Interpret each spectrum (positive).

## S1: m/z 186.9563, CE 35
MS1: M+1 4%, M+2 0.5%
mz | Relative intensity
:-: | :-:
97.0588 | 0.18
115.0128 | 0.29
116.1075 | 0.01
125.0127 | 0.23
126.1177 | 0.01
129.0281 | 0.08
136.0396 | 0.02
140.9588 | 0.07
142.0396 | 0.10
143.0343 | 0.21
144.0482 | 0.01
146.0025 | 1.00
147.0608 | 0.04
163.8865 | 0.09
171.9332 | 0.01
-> Likely inorganic or metal-containing ion. A better scan would help confirm this. Eluted at 11.0 min.

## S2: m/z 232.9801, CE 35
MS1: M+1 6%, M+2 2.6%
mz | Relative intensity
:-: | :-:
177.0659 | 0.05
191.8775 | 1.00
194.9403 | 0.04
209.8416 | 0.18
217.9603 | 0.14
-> Likely inorganic or metal-containing ion. Eluted at 11.0 min.

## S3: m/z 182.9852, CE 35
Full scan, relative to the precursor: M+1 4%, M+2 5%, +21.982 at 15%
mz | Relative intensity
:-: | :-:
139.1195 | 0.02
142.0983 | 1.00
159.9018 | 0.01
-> Likely inorganic or metal-containing ion. A better scan would help confirm this. Eluted at 11.0 min.

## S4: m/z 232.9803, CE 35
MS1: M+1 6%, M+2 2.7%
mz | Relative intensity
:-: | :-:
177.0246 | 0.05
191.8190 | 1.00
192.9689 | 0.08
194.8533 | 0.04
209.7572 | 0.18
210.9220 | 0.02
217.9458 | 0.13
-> Likely inorganic or metal-containing ion. A better scan would help confirm this. Eluted at 11.0 min.

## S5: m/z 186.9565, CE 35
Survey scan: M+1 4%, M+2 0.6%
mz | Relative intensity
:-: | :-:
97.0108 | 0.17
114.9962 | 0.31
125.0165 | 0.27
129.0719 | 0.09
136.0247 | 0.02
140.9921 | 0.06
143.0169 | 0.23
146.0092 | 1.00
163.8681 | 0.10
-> Likely inorganic or metal-containing ion. A better scan would help confirm this. Eluted at 11.0 min.

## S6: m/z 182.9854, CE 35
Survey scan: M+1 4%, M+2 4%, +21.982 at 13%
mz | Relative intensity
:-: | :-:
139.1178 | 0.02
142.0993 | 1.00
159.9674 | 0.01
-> Likely inorganic or metal-containing ion. A better scan would help confirm this. Eluted at 11.0 min.

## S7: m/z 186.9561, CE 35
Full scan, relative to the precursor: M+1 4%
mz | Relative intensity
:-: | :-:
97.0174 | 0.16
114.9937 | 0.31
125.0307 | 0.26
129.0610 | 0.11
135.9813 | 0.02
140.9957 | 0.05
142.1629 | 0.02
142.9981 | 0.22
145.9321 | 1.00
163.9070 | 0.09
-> Likely inorganic or metal-containing ion. A better scan would help confirm this. Eluted at 11.1 min.

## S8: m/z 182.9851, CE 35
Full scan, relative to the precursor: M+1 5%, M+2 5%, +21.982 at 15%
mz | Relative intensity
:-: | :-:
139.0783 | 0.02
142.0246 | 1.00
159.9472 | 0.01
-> Likely inorganic or metal-containing ion. A better scan would help confirm this. Eluted at 11.1 min.

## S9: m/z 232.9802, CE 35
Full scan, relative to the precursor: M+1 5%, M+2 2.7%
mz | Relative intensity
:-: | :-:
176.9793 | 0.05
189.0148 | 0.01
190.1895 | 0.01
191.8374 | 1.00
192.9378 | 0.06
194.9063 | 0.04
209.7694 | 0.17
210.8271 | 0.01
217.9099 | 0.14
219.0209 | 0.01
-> Likely inorganic or metal-containing ion. A better scan would help confirm this. Eluted at 11.1 min.

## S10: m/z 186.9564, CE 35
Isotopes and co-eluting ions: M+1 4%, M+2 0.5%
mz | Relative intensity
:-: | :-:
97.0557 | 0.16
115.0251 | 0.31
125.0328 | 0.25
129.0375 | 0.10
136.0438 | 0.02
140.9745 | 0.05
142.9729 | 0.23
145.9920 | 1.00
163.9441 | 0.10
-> Likely inorganic or metal-containing ion. A better scan would help confirm this. Eluted at 11.1 min.

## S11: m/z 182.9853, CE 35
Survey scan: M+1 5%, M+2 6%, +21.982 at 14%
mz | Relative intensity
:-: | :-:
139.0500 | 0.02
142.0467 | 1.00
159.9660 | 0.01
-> Likely inorganic or metal-containing ion. A better scan would help confirm this. Eluted at 11.1 min.

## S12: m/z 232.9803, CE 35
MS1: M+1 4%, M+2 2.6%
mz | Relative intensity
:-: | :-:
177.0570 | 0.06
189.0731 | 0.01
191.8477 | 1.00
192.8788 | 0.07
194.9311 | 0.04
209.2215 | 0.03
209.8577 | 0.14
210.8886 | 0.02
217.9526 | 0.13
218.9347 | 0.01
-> Likely inorganic or metal-containing ion. Eluted at 11.1 min.

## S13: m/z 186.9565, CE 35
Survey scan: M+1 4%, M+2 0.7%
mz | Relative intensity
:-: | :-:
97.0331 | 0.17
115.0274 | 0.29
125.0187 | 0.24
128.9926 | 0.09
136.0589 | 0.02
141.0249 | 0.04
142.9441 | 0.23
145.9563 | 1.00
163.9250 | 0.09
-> Likely inorganic or metal-containing ion. A better scan would help confirm this. Eluted at 11.1 min.

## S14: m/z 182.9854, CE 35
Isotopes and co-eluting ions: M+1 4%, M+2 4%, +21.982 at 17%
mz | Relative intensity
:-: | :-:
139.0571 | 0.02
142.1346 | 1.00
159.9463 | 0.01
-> Likely inorganic or metal-containing ion. A better scan would help confirm this. Eluted at 11.1 min.

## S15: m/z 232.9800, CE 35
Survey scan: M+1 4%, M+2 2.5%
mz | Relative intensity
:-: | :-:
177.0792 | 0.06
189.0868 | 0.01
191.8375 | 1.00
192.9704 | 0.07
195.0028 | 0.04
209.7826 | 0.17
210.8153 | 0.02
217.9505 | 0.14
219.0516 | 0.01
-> Likely inorganic or metal-containing ion. A better scan would help confirm this. Eluted at 11.2 min.

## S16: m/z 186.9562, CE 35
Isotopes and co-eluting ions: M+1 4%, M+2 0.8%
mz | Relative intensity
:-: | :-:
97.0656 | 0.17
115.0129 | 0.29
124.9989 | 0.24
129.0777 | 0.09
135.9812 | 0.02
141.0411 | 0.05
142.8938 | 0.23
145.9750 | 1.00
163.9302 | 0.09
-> Likely inorganic or metal-containing ion. A better scan would help confirm this. Eluted at 11.2 min.

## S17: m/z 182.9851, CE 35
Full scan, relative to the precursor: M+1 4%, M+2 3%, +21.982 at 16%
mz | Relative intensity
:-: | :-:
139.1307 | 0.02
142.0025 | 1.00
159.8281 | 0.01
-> Likely inorganic or metal-containing ion. A better scan would help confirm this. Eluted at 11.2 min.

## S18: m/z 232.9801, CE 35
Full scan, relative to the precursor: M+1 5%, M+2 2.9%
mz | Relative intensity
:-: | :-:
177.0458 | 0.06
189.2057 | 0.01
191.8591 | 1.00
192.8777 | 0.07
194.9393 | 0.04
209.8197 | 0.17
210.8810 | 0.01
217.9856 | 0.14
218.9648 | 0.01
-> Likely inorganic or metal-containing ion. A better scan would help confirm this. Eluted at 11.2 min.

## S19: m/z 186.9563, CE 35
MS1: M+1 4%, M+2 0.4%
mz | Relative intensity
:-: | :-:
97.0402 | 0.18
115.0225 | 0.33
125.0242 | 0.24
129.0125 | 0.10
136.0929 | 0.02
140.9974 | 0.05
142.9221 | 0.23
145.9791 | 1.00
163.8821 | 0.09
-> Likely inorganic or metal-containing ion. A better scan would help confirm this. Eluted at 11.2 min.

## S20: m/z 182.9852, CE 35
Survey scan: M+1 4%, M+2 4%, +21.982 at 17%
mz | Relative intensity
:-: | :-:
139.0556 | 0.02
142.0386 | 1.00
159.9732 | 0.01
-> Likely inorganic or metal-containing ion. A better scan would help confirm this. Eluted at 11.2 min.

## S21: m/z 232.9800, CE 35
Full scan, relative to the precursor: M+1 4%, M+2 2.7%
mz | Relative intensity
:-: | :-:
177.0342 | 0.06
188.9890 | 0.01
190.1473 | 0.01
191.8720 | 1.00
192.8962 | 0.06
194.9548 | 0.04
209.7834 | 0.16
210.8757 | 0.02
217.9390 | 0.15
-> Likely inorganic or metal-containing ion. Eluted at 11.2 min.

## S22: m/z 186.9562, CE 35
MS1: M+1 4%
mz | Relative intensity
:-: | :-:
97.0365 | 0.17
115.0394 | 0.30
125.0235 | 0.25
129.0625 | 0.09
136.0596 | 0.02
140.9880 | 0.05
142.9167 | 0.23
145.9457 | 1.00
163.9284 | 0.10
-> Likely inorganic or metal-containing ion. A better scan would help confirm this. Eluted at 11.2 min.

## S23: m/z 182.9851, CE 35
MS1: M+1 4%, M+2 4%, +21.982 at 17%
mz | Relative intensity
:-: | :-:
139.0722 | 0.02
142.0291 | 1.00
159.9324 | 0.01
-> Likely inorganic or metal-containing ion. A better scan would help confirm this. Eluted at 11.2 min.

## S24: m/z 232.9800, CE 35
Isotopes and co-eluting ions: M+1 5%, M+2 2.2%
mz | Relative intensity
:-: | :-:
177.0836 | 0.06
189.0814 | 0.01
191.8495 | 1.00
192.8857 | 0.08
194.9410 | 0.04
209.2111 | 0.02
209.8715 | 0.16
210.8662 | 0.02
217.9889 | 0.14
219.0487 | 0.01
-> Likely inorganic or metal-containing ion. A better scan would help confirm this. Eluted at 11.3 min.

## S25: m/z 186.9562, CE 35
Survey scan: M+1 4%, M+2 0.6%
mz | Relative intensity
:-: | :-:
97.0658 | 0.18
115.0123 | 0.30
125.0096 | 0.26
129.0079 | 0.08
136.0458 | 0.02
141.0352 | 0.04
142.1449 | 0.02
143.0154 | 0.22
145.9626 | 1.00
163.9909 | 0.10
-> Likely inorganic or metal-containing ion. A better scan would help confirm this. Eluted at 11.3 min.

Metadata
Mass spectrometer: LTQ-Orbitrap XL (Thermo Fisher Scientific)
Sample metadata: a blank or control run
Data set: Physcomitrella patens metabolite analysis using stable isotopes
